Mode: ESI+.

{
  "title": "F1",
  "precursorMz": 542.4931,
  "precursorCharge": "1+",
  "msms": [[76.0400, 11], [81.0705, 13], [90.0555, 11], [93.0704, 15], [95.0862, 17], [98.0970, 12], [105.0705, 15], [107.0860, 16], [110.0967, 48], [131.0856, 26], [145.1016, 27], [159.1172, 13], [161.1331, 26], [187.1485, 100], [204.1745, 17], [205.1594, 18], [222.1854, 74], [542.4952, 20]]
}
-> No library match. No formula scored well. Fragments with one fitting formula: 161.1331 C12H17+, 159.1172 C12H15+, 131.0856 C10H11+, 110.0967 C7H12N+, 107.0860 C8H11+, 105.0705 C8H9+, 98.0970 C6H12N+, 95.0862 C7H11+, 93.0704 C7H9+, 90.0555 C3H8NO2+, 81.0705 C6H9+, 76.0400 C2H6NO2+. RT = 12.3 min

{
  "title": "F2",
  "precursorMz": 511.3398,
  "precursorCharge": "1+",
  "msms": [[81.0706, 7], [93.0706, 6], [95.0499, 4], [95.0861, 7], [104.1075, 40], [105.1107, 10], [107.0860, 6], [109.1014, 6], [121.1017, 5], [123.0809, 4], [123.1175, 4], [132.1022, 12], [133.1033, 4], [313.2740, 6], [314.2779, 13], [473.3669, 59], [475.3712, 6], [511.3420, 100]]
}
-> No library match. No formula scored well. Fragments with one fitting formula: 132.1022 C6H14NO2+, 123.1175 C9H15+, 123.0809 C8H11O+, 109.1014 C8H13+, 107.0860 C8H11+, 104.1075 C5H14NO+, 95.0861 C7H11+, 95.0499 C6H7O+, 93.0706 C7H9+, 81.0706 C6H9+. Often a marker: 104.1075 (choline); isomers are possible. RT = 10.6 min

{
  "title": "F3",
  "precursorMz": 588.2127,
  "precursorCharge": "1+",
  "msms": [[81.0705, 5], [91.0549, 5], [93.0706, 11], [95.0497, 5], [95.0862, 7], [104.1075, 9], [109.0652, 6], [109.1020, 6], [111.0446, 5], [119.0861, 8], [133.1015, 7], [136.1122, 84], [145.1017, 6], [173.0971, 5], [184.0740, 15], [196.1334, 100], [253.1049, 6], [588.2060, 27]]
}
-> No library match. Ranked ion formulas (unconfirmed): C22H38NO17+ (score 0.87, explains 93%). Assuming C22H38NO17+: peaks explained: 196.1334 C11H18NO2+, 173.0971 C12H13O+, 136.1122 C9H14N+, 119.0861 C9H11+, 111.0446 C6H7O2+, 109.1020 C8H13+, 109.0652 C7H9O+, 104.1075 C5H14NO+, 95.0862 C7H11+, 95.0497 C6H7O+, 93.0706 C7H9+, 91.0549 C7H7+, 81.0705 C6H9+. RT = 7.8 min

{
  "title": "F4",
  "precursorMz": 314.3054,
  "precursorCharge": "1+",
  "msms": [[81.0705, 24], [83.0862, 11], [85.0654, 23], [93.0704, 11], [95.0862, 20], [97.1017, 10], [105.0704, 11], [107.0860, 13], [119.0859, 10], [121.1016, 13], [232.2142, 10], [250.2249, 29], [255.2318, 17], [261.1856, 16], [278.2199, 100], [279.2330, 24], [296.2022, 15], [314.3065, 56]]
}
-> Best ion formula, uncertain: C19H40NO2+. RT = 10.1 min

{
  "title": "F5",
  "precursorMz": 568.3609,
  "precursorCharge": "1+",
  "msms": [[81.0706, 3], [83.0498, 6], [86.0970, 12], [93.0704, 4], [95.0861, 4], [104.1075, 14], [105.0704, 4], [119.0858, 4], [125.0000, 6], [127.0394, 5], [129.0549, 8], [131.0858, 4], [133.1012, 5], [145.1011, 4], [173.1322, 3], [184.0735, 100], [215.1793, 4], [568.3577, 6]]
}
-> Best ion formula, uncertain: C27H55NO9P+. Class: Glycerophospholipids. RT = 10.3 min.
Peak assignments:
- 83.0498 = C5H7O+
- 86.0970 = C5H12N+
- 104.1075 = C5H14NO+
- 125.0000 = C2H6O4P+
- 127.0394 = C6H7O3+
- 129.0549 = C6H9O3+
- 184.0735 = C5H15NO4P+
- 215.1793 = C16H23+
- 568.3577 = C27H55NO9P+ (precursor)

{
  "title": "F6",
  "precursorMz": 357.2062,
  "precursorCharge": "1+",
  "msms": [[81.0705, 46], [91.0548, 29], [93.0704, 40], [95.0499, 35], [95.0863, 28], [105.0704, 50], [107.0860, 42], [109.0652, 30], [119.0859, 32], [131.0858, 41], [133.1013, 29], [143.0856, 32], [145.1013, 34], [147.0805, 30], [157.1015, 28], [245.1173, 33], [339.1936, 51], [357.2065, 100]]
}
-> The ion is C22H29O4+. RT = 8.4 min.
Peak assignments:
- 81.0705 = C6H9+
- 91.0548 = C7H7+
- 93.0704 = C7H9+
- 95.0499 = C6H7O+
- 95.0863 = C7H11+
- 105.0704 = C8H9+
- 107.0860 = C8H11+
- 109.0652 = C7H9O+
- 119.0859 = C9H11+
- 131.0858 = C10H11+
- 143.0856 = C11H11+
- 147.0805 = C10H11O+
- 157.1015 = C12H13+
- 245.1173 = C15H17O3+
- 357.2065 = C22H29O4+ (precursor)

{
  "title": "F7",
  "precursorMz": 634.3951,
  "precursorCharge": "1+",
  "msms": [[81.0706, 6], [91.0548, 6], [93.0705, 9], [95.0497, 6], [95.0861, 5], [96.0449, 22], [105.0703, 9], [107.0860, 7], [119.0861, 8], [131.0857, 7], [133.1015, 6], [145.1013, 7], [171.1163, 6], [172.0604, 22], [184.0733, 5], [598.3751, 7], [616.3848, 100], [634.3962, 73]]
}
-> The ion is C35H56NO9+. RT = 7.2 min

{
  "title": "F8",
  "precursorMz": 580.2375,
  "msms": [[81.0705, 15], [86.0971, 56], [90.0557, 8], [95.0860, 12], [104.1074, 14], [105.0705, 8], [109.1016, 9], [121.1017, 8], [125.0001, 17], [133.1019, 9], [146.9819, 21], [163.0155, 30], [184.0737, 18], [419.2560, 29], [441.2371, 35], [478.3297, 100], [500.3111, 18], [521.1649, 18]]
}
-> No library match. No formula scored well. Neutral losses: C3H9N to 521.1649. Fragments with one fitting formula: 109.1016 C8H13+, 105.0705 C8H9+, 104.1074 C5H14NO+, 95.0860 C7H11+, 90.0557 C3H8NO2+, 86.0971 C5H12N+, 81.0705 C6H9+. RT = 10.8 min

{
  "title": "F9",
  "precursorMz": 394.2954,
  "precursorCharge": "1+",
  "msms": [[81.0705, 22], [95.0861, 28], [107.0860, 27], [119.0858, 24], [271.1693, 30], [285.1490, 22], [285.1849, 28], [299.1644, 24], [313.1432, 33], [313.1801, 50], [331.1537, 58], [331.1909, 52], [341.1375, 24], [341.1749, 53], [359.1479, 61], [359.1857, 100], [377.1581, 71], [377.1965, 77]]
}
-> Best ion formula, uncertain: C23H40NO4+. Some main peaks are unassigned, so the spectrum may be mixed. RT = 7.5 min

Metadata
Source given for the study: environmental samples
Instrument: Q Exactive
Preparation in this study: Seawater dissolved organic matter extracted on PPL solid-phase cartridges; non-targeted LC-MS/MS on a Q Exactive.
Extract: PPL solid-phase extraction
Setting: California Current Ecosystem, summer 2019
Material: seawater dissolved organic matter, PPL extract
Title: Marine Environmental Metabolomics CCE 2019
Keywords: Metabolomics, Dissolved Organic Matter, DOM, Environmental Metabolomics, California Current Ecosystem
